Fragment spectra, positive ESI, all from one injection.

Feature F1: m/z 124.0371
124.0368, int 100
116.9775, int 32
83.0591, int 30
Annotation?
Best ion formula, uncertain: C4H7NNaO2+. A better scan would help confirm this. Eluted at 7.2 min.

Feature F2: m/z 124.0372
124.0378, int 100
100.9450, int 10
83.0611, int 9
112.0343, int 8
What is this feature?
Best ion formula, uncertain: C4H7NNaO2+. A better scan would help confirm this. Eluted at 7.2 min.

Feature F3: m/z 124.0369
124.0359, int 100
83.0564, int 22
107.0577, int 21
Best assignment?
Best ion formula, uncertain: C4H7NNaO2+. A better scan would help confirm this. Eluted at 7.3 min.

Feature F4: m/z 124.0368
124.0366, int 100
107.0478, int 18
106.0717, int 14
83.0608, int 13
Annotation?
Best ion formula, uncertain: C4H7NNaO2+. A better scan would help confirm this. Eluted at 7.3 min.

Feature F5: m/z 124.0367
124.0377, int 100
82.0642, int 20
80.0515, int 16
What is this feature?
Best ion formula, uncertain: C4H7NNaO2+. A better scan would help confirm this. Eluted at 7.3 min.

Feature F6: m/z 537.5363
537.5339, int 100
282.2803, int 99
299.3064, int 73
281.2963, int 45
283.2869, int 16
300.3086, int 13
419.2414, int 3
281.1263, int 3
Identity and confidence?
Tentatively N-[2-(hexadecanoylamino)ethyl]hexadecanamide, CCCCCCCCCCCCCCCC(=O)NCCNC(=O)CCCCCCCCCCCCCCC or a related isomer (C34H68N2O2, [M+H]+). Likely class: Fatty Acyls. Eluted at 7.4 min.
Peaks: 281.2963 C18H37N2+; 282.2803 C18H36NO+; 299.3064 C18H39N2O+; 537.5339 precursor
Possible structures for C34H68N2O2 [M+H]+ (probability): N-[2-(hexadecanoylamino)ethyl]hexadecanamide, CCCCCCCCCCCCCCCC(=O)NCCNC(=O)CCCCCCCCCCCCCCC, p=66%; something else, p=34%

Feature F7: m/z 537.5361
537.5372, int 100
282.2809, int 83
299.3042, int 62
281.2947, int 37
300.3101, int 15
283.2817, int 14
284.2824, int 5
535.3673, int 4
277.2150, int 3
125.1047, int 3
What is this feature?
Composition C34H69N2O2+; not identified further. A better scan would help confirm this. Eluted at 7.5 min.

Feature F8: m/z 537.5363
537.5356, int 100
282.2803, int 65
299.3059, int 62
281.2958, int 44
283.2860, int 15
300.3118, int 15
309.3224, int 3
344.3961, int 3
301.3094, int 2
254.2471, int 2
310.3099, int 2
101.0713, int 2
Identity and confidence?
Tentatively N-[2-(hexadecanoylamino)ethyl]hexadecanamide, CCCCCCCCCCCCCCCC(=O)NCCNC(=O)CCCCCCCCCCCCCCC or a related isomer (C34H68N2O2, [M+H]+). Likely class: Fatty Acyls. Eluted at 7.5 min.
Peaks: 281.2958 C18H37N2+; 282.2803 C18H36NO+; 299.3059 C18H39N2O+; 537.5356 precursor
Possible structures for C34H68N2O2 [M+H]+ (probability): N-[2-(hexadecanoylamino)ethyl]hexadecanamide, CCCCCCCCCCCCCCCC(=O)NCCNC(=O)CCCCCCCCCCCCCCC, p=65%; something else, p=35%

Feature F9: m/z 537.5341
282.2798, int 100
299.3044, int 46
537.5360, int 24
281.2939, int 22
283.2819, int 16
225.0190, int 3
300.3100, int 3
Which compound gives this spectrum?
Tentatively N-[2-(hexadecanoylamino)ethyl]hexadecanamide, CCCCCCCCCCCCCCCC(=O)NCCNC(=O)CCCCCCCCCCCCCCC or a related isomer (C34H68N2O2, [M+H]+). Likely class: Fatty Acyls. Eluted at 7.5 min.
Peaks: 281.2939 C18H37N2+; 282.2798 C18H36NO+; 299.3044 C18H39N2O+; 537.5360 precursor
Possible structures for C34H68N2O2 [M+H]+ (probability): N-[2-(hexadecanoylamino)ethyl]hexadecanamide, CCCCCCCCCCCCCCCC(=O)NCCNC(=O)CCCCCCCCCCCCCCC, p=67%; something else, p=33%

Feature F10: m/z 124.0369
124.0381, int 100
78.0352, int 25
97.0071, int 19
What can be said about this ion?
Best ion formula, uncertain: C4H7NNaO2+. A better scan would help confirm this. Eluted at 7.6 min.

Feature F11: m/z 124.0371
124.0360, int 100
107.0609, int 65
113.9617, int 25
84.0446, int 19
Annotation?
Best ion formula, uncertain: C4H7NNaO2+. A better scan would help confirm this. Eluted at 7.6 min.

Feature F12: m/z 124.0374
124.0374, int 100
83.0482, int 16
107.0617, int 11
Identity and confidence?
Best ion formula, uncertain: C4H7NNaO2+. A better scan would help confirm this. Eluted at 7.6 min.

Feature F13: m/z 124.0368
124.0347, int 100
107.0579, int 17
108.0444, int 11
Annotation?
Best ion formula, uncertain: C4H7NNaO2+. A better scan would help confirm this. Eluted at 7.7 min.

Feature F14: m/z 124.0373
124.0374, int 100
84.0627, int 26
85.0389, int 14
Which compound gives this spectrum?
Best ion formula, uncertain: C4H7NNaO2+. A better scan would help confirm this. Eluted at 7.7 min.

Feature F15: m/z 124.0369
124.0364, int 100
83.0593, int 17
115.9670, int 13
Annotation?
Best ion formula, uncertain: C4H7NNaO2+. A better scan would help confirm this. Eluted at 7.7 min.

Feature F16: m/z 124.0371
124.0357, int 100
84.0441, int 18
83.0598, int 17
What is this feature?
Best ion formula, uncertain: C4H7NNaO2+. A better scan would help confirm this. Eluted at 7.7 min.
Peaks: 84.0441 C4H6NO+ (HNaO lost); 124.0357 precursor

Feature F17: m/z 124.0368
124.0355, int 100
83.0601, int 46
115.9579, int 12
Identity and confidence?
Best ion formula, uncertain: C4H7NNaO2+. A better scan would help confirm this. Eluted at 7.7 min.

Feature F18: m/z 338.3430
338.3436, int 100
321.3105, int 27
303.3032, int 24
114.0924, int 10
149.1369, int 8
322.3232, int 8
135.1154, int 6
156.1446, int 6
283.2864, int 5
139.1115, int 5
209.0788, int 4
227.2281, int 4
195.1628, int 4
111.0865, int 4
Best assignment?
Composition C22H44NO+; not identified further. Eluted at 7.8 min.

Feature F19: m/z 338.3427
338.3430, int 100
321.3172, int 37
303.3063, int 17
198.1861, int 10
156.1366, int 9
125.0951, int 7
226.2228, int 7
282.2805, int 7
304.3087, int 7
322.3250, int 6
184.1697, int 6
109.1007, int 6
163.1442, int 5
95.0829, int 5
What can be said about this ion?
Composition C22H44NO+; not identified further. A better scan would help confirm this. Eluted at 7.8 min.

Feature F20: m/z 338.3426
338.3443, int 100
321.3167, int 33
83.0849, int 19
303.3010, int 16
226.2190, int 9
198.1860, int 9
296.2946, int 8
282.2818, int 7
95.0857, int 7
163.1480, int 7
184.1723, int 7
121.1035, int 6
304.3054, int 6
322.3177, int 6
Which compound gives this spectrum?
Mass differences fit NH3 to 321.3167, C3H6 to 296.2946. Small ions: 95.0857 C7H11+, 83.0849 C6H11+. Formula: undetermined. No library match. Eluted at 7.8 min.

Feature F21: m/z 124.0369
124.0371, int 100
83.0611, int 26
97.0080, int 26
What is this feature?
Best ion formula, uncertain: C4H7NNaO2+. A better scan would help confirm this. Eluted at 7.9 min.

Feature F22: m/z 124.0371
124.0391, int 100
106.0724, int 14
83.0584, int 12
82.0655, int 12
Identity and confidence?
Best ion formula, uncertain: C4H7NNaO2+. A better scan would help confirm this. Eluted at 7.9 min.

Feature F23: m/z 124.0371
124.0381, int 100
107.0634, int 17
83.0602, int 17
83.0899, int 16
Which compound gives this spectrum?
Best ion formula, uncertain: C4H7NNaO2+. A better scan would help confirm this. Eluted at 7.9 min.

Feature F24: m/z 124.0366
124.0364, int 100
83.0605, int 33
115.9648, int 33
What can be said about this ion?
Best ion formula, uncertain: C4H7NNaO2+. A better scan would help confirm this. Eluted at 8.0 min.

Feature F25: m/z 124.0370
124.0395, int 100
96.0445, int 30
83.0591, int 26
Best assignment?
Best ion formula, uncertain: C4H7NNaO2+. A better scan would help confirm this. Eluted at 8.0 min.

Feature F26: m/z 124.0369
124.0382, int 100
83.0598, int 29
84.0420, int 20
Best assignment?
Best ion formula, uncertain: C4H7NNaO2+. A better scan would help confirm this. Eluted at 8.0 min.

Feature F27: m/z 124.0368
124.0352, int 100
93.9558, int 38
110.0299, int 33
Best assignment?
Best ion formula, uncertain: C4H7NNaO2+. A better scan would help confirm this. Eluted at 8.0 min.

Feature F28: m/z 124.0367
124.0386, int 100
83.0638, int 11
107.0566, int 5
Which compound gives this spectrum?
Best ion formula, uncertain: C4H7NNaO2+. A better scan would help confirm this. Eluted at 8.0 min.

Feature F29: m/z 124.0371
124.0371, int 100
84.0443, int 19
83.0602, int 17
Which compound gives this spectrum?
Best ion formula, uncertain: C4H7NNaO2+. A better scan would help confirm this. Eluted at 8.1 min.
Peaks: 84.0443 C4H6NO+ (HNaO lost); 124.0371 precursor
